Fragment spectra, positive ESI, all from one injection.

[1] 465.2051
strong (>30%): 345.1642 [C18H26NaO5+] 405.1843 [C20H30NaO7+] 407.1994 [C20H32NaO7+] 465.2044 [precursor]
medium (5-30%): 91.0534 105.0688 117.0695 [C9H9+] 119.0842 131.0843 133.0993 143.0854 [C11H11+] 145.0996 147.1161 157.0992 159.1164 [C12H15+] 161.1305 185.1301 187.1477 203.1410 225.1223 [C14H18NaO+] 263.1592 [C14H24NaO3+] 285.1439 [C16H22NaO3+] 286.1464 287.1577 346.1686 347.1790 [C18H28NaO5+] 406.1879 463.2599
ID: Ion C22H34NaO9+, likely [M+Na]+ of C22H34O9; structure open. This scan alone may not settle the call. Observed at 357 s.

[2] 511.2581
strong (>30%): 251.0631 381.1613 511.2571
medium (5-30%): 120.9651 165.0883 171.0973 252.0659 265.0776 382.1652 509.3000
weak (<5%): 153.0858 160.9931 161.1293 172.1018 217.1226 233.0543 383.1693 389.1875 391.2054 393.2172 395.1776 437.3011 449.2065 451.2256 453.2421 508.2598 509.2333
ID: Ion formula probably C21H45NaO10P+. Observed at 357 s.

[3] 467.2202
strong (>30%): 147.1151 171.1362 [C10H19O2+] 287.1590 [C16H24NaO3+] 347.1787 [C18H28NaO5+] 407.1998 [C20H32NaO7+] 467.2194 [precursor]
medium (5-30%): 105.0691 107.0837 119.0844 131.0836 133.0998 145.0988 148.1180 159.1151 163.1468 172.1396 175.1100 187.1460 188.1492 205.1563 207.1346 [C11H20NaO2+] 227.1377 288.1638 289.1385 [C15H22NaO4+] 348.1831 349.1581 [C17H26NaO6+] 408.2025 409.1786 [C19H30NaO8+]
ID: Ion C22H36NaO9+, likely [M+Na]+ of C22H36O9; structure open. Observed at 366 s.

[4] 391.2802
strong (>30%): 145.0995 [C11H13+] 309.2546 [C23H33+] 355.2594 [C24H35O2+]
medium (5-30%): 107.0842 [C8H11+] 109.1000 [C8H13+] 119.0841 [C9H11+] 121.0999 [C9H13+] 131.0839 [C10H11+] 133.0996 [C10H13+] 146.1030 147.1149 [C11H15+] 149.1308 [C11H17+] 159.1149 [C12H15+] 161.1307 [C12H17+] 173.1307 [C13H17+] 185.1304 [C14H17+] 187.1463 [C14H19+] 199.1461 [C15H19+] 201.1617 [C15H21+] 213.1613 [C16H21+] 215.1769 [C16H23+] 227.1404 227.1770 [C17H23+] 245.1509 [C16H21O2+] 310.2581 319.2386 [C24H31+] 337.2494 [C24H33O+] 356.2628
ID: Ion C24H39O4+, likely [M+H]+ of C24H38O4; structure open. Likely class: Steroids and steroid derivatives. This scan alone may not settle the call. Observed at 374 s.
Structure candidates for C24H38O4 [M+H]+, most likely first: 30% Apocholic acid, CC(CCC(=O)O)C1CCC2=C3CCC4CC(O)CCC4(C)C3CC(O)C21C | 6% CC(CCC(=O)O)C1CCC2C3CCC4CCCCC4(C)C3C(=O)C(O)C12C | 5% 3beta-Hydroxy-11-oxo-5beta-cholan-24-oic Acid, CC(CCC(=O)O)C1CCC2C3CCC4CC(O)CCC4(C)C3C(=O)CC12C | 3% 3a,7k-chenodeoxy-cholic-acid, CC(CCC(=O)O)C1CCC2C3C(=O)CC4CC(O)CCC4(C)C3CCC12C | 56% other

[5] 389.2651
strong (>30%): 145.0998 [C11H13+] 147.1153 [C11H15+] 325.2497 [C23H33O+]
medium (5-30%): 105.0690 [C8H9+] 107.0850 [C8H11+] 119.0843 [C9H11+] 133.0998 [C10H13+] 148.1191 157.1000 [C12H13+] 159.1152 [C12H15+] 161.1306 [C12H17+] 165.1256 [C11H17O+] 171.1148 [C13H15+] 173.1309 [C13H17+] 185.1312 [C14H17+] 197.1308 [C15H17+] 199.1466 [C15H19+] 201.1623 [C15H21+] 211.1461 [C16H19+] 213.1620 [C16H21+] 225.1618 [C17H21+] 229.1570 [C16H21O+] 243.1362 [C16H19O2+] 307.2391 [C23H31+] 326.2527 335.2330 [C24H31O+] 353.2440 [C24H33O2+] 371.2547 [C24H35O3+]
ID: Tentatively 3,12-Diketocholanic acid, CC(CCC(=O)O)C1CCC2C3CCC4CC(=O)CCC4(C)C3CC(=O)C12C (C24H36O4, [M+H]+). Likely class: Steroids and steroid derivatives. Observed at 377 s.
Structure candidates for C24H36O4 [M+H]+, most likely first: 69% 3,12-Diketocholanic acid, CC(CCC(=O)O)C1CCC2C3CCC4CC(=O)CCC4(C)C3CC(=O)C12C | 3% 7,12-Dioxo-5beta-cholan-24-oic acid, CC(CCC(=O)O)C1CCC2C3C(=O)CC4CCCCC4(C)C3CC(=O)C12C | 28% other

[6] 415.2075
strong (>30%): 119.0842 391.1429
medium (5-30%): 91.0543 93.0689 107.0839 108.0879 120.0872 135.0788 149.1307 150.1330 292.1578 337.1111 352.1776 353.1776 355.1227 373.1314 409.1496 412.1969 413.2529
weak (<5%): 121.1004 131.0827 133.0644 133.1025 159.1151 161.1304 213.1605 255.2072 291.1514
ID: Ion formula probably C24H31O6+. Much of the strong signal is not assigned to this ion. Observed at 384 s.

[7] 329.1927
strong (>30%): 93.0687 [C7H9+] 107.0847 [C8H11+] 121.0993 [C9H13+] 149.1311 [C11H17+]
medium (5-30%): 79.0537 [C6H7+] 81.0700 [C6H9+] 91.0529 [C7H7+] 95.0839 [C7H11+] 105.0688 [C8H9+] 108.0869 109.1009 [C8H13+] 119.0826 147.1169 [C11H15+] 150.1342 167.1413 [C11H19O+] 189.1626 [C14H21+] 270.2399
weak (<5%): 85.0647 106.0707 111.0796 119.0619 123.1147 125.0956 [C8H13O+] 133.1015 [C10H13+] 134.1058 135.1152 [C10H15+] 161.1283 294.2791
ID: Ion C17H29O6+, likely [M+H]+ of C17H28O6; structure open. Likely class: Carboxylic acids and derivatives. Observed at 385 s.

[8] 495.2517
strong (>30%): 175.1464 315.1906 [C18H28NaO3+] 375.2109 [C20H32NaO5+] 435.2309 [C22H36NaO7+] 437.2101 [C21H34NaO8+] 495.2507 [precursor]
medium (5-30%): 105.0687 119.0841 121.0991 133.0998 145.0997 147.1149 159.1149 173.1295 176.1489 215.1771 231.1727 233.1878 255.1690 [C16H24NaO+] 316.1929 317.1690 [C17H26NaO4+] 373.1952 [C20H30NaO5+] 376.2143 377.1901 [C19H30NaO6+] 378.1928 433.2151 [C22H34NaO7+] 436.2343 438.2123
ID: Ion formula probably C24H40NaO9+. This scan alone may not settle the call. Observed at 396 s.

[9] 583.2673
strong (>30%): 461.2468 [C24H38NaO7+] 463.2253 [C23H36NaO8+] 521.2672 [C26H42NaO9+] 523.2472 [C25H40NaO10+] 581.2874 583.2672 [precursor]
medium (5-30%): 119.0845 131.0840 133.0987 145.0985 147.1152 159.1147 173.1299 201.1621 202.1657 259.2036 261.1828 289.0874 341.2052 [C20H30NaO3+] 343.1845 [C19H28NaO4+] 401.2267 [C22H34NaO5+] 402.2299 403.2062 [C21H32NaO6+] 404.2107 462.2488 464.2306 522.2694 524.2484
ID: Ion formula probably C27H44NaO12+. This scan alone may not settle the call. Observed at 402 s.

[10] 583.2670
strong (>30%): 201.1620 463.2261 [C23H36NaO8+] 523.2464 [C25H40NaO10+] 583.2661 [precursor]
medium (5-30%): 95.0842 107.0845 117.0684 119.0839 131.0840 133.0993 145.0993 159.1149 173.1309 199.1677 [C12H23O2+] 202.1654 343.1852 [C19H28NaO4+] 403.2060 [C21H32NaO6+] 404.2105 461.2452 [C24H38NaO7+] 464.2293 521.2671 [C26H42NaO9+] 524.2500 581.2869
weak (<5%): 93.0682 146.1036 283.1635 [C17H24NaO2+] 401.2255 525.2512
ID: Ion C27H44NaO12+, likely [M+Na]+ of C27H44O12; structure open. Observed at 413 s.

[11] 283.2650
strong (>30%): 69.0705 [C5H9+] 79.0549 [C6H7+] 81.0704 [C6H9+] 83.0862 [C6H11+] 93.0707 [C7H9+] 95.0860 [C7H11+] 97.0656 [C6H9O+] 97.1017 [C7H13+] 107.0861 [C8H11+] 109.1020 [C8H13+] 111.0812 [C7H11O+] 121.1018 [C9H13+] 135.1180 [C10H15+] 149.1334 [C11H17+] 163.1489
medium (5-30%): 67.0551 [C5H7+] 83.0501 [C5H7O+] 85.1010 [C6H13+] 91.0548 [C7H7+] 111.1171 [C8H15+] 123.1174 [C9H15+] 125.0969 [C8H13O+] 139.1126 [C9H15O+] 153.1286 [C10H17O+] 167.1440 [C11H19O+] 177.1647 191.1792 247.2429 [C18H31+]
ID: Ion C18H35O2+, likely [M+H]+ of C18H34O2; structure open. Likely class: Fatty Acyls. Observed at 463 s.

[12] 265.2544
strong (>30%): 79.0541 [C6H7+] 81.0699 [C6H9+] 83.0866 [C6H11+] 93.0705 [C7H9+] 95.0858 [C7H11+] 97.0654 [C6H9O+] 97.1013 [C7H13+] 107.0864 [C8H11+] 109.1015 [C8H13+] 121.1017 [C9H13+] 135.1174 [C10H15+] 149.1336 [C11H17+] 163.1493 [C12H19+] 247.2432 [C18H31+]
medium (5-30%): 67.0549 [C5H7+] 69.0716 [C5H9+] 83.0505 [C5H7O+] 95.0494 [C6H7O+] 111.0825 111.1174 [C8H15+] 123.1170 [C9H15+] 125.0951 [C8H13O+] 165.1652 [C12H21+] 177.1659 178.1700 191.1827 205.1957 [C15H25+] 265.2539 [precursor]
ID: Ion formula probably C18H33O+. This scan alone may not settle the call. Observed at 464 s.

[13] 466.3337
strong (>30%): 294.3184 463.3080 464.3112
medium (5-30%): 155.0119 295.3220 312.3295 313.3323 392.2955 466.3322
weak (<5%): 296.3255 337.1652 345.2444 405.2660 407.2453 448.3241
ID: Ion C23H49NO6P+, likely [M+H]+ of C23H48NO6P; structure open. Observed at 468 s.

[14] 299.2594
strong (>30%): 71.0861 [C5H11+] 81.0703 [C6H9+] 95.0855 [C7H11+] 107.0860 [C8H11+] 109.1018 [C8H13+] 123.1172 [C9H15+] 141.1277 [C9H17O+]
medium (5-30%): 69.0699 [C5H9+] 79.0541 [C6H7+] 83.0874 91.0543 [C7H7+] 93.0702 [C7H9+] 97.1015 [C7H13+] 105.0701 [C8H9+] 119.0864 [C9H11+] 121.1027 [C9H13+] 133.1018 [C10H13+] 135.1160 [C10H15+] 137.1332 [C10H17+] 147.1169 [C11H15+] 149.1338 [C11H17+] 151.1489 [C11H19+] 161.1338 [C12H17+] 169.1577 [C11H21O+] 175.1493 183.1756 [C12H23O+] 245.2260 [C18H29+] 253.2558
ID: Tentatively 10-Oxooctadecanoic acid, CCCCCCCCC(=O)CCCCCCCCC(=O)O (C18H34O3, [M+H]+). Likely class: Fatty Acyls. Observed at 475 s.
Structure candidates for C18H34O3 [M+H]+, most likely first: 65% 10-Oxooctadecanoic acid, CCCCCCCCC(=O)CCCCCCCCC(=O)O | 35% other

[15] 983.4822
strong (>30%): 983.4821 [precursor]
medium (5-30%): 863.4400 923.4603 [C45H72NaO18+] 924.4656 981.5013
weak (<5%): 159.1165 361.2858 683.3738 684.3736 743.3953 744.4009 803.4220 804.4184 861.4576 862.4522 864.4420 865.4496 919.4708 920.4771 921.4804 [C46H74NaO17+] 922.4886 925.4639 926.4701 979.4822 980.0627 980.4883 980.5732 981.0781
ID: Ion formula probably C47H76NaO20+. Observed at 477 s.

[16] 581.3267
strong (>30%): 461.2853 521.3051 [C27H46NaO8+] 579.3458 581.3257 [precursor]
medium (5-30%): 135.1156 341.2421 [C21H34NaO2+] 399.2837 [C24H40NaO3+] 401.2633 [C23H38NaO4+] 402.2670 459.3045 460.3058 462.2895 519.3239 [C28H48NaO7+] 520.3291 522.3072 578.3398 578.4951
weak (<5%): 95.0846 107.0854 [C8H11+] 109.1005 147.1152 149.1302 163.1463 253.2137 400.2878 467.2231 [C22H36NaO9+] 523.3165 579.4971
ID: Ion formula probably C29H50NaO10+. Observed at 478 s.

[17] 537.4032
strong (>30%): 255.2337 [C16H31O2+] 535.3298
medium (5-30%): 256.2373
ID: Tentatively CCCCCCCCCCCCCC(=O)OCCOCCOCCOCCOCCOCCOCCO or a related isomer (C28H56O9, [M+H]+). Likely class: Fatty Acyls. Observed at 497 s.
Structure candidates for C28H56O9 [M+H]+, most likely first: 67% CCCCCCCCCCCCCC(=O)OCCOCCOCCOCCOCCOCCOCCO | 33% other

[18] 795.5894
strong (>30%): 171.1393 [C10H19O2+] 199.1710 [C12H23O2+] 227.2026 [C14H27O2+] 255.2343 [C16H31O2+]
medium (5-30%): 200.1746 228.2064 256.2378 339.3292 [C22H43O2+] 793.5361
weak (<5%): 172.1426 340.3327 792.5237 794.0363
ID: Tentatively CCCCCCCCCCCC(=O)OCCOCCOCCOCCOCCOCCOCCOCCOCCOCCOC(=O)CCCCCCCCC or a related isomer (C42H82O13, [M+H]+). Observed at 598 s.
Structure candidates for C42H82O13 [M+H]+, most likely first: 67% CCCCCCCCCCCC(=O)OCCOCCOCCOCCOCCOCCOCCOCCOCCOCCOC(=O)CCCCCCCCC | 33% other

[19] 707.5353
strong (>30%): 171.1390 [C10H19O2+] 199.1706 [C12H23O2+] 227.2023 [C14H27O2+] 255.2339 [C16H31O2+]
medium (5-30%): 172.1425 200.1745 228.2057 256.2370 339.3282 [C22H43O2+] 705.4645
weak (<5%): 340.3316 704.4877
ID: Ion formula probably C38H75O11+. Observed at 604 s.
Structure candidates for C38H74O11 [M+H]+, most likely first: 14% CCCCCCCCCCCCCC(=O)OCCOCCOCCOCCOCCOCCOCCOCCOC(=O)CCCCCCC (in silico) | 86% other

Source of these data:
Source: Homo sapiens
Instrument: maXis
Study design: Human fecal samples analysed by untargeted LC-MS metabolomics.
Preparation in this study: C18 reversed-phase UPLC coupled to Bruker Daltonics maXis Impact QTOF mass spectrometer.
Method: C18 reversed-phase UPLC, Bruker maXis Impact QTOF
Material: feces
Dataset: ONR - Human- QTOF
MassIVE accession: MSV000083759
